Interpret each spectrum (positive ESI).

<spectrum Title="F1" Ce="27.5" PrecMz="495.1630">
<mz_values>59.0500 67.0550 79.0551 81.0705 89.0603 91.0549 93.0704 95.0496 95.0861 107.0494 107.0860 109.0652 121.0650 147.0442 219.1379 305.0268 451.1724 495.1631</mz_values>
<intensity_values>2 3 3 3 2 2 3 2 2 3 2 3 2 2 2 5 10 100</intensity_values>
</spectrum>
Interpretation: Tentative composition C25H28NaO9+.

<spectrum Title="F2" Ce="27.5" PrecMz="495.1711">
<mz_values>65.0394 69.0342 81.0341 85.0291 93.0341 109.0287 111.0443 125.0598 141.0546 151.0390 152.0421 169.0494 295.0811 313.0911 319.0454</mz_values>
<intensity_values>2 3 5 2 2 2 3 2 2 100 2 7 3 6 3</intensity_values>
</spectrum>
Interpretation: Tentative composition C20H31O14+.

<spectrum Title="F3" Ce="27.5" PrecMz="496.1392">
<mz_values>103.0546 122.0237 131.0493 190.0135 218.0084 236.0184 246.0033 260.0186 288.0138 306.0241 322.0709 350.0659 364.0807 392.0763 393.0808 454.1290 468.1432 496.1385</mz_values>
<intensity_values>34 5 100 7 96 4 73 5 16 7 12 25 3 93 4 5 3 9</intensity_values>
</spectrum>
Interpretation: By mass alone: 103.0546 C8H7+. Ranked ion formulas (unconfirmed): C29H22NO7+, score 0.82; C21H26N3O9S+, score 0.09. If right, neutral C29H21NO7, [M+H]+. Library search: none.

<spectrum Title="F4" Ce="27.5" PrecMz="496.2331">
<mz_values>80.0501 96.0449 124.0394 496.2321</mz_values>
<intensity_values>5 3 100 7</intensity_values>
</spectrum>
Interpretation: Tentatively 6-O-acetylscutehenanine A, CC(=O)OC1C(OC(=O)c2cccnc2)C(C)(O)C(C)(C=CC2=CC(=O)OC2)C2CCC=C(C)C12C or a related isomer (C28H33NO7, [M+H]+).

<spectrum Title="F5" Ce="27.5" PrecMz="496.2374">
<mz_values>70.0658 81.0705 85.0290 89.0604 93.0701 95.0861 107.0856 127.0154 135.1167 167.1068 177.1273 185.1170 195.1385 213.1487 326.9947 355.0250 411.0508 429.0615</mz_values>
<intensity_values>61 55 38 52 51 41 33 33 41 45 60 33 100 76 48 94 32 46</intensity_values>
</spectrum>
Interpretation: By mass alone: 93.0701 C7H9+, 89.0604 C4H9O2+, 81.0705 C6H9+. Formula: undetermined. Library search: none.

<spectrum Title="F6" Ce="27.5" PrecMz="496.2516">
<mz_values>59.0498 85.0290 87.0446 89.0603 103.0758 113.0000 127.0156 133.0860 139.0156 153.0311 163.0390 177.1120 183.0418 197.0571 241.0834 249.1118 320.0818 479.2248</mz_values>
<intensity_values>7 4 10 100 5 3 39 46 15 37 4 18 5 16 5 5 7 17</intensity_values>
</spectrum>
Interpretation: Neutral losses: NH3 to 479.2248. By mass alone: 133.0860 C6H13O3+, 89.0603 C4H9O2+, 87.0446 C4H7O2+. Ranked ion formulas (unconfirmed): C23H39NNaO9+, score 0.38. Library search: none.

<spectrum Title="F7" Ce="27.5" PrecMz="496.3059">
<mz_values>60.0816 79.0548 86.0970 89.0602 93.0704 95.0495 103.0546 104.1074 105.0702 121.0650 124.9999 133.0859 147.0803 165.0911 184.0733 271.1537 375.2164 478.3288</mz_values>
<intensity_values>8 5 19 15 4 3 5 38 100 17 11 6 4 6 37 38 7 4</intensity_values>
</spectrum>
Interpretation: By mass alone: 105.0702 C8H9+, 104.1074 C5H14NO+, 86.0970 C5H12N+. Ranked ion formulas (unconfirmed): C30H42NO5+, score 0.82. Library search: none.

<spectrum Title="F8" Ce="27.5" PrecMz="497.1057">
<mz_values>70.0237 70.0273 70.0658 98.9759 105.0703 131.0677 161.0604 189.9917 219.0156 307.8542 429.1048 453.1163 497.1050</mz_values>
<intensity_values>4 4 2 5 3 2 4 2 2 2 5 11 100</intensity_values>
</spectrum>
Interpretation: Neutral losses: CO2 to 453.1163. By mass alone: 105.0703 C8H9+. Formula: undetermined. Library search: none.

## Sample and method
Species named by the depositors: Scutellaria barbata
MS platform: Q Exactive
Title: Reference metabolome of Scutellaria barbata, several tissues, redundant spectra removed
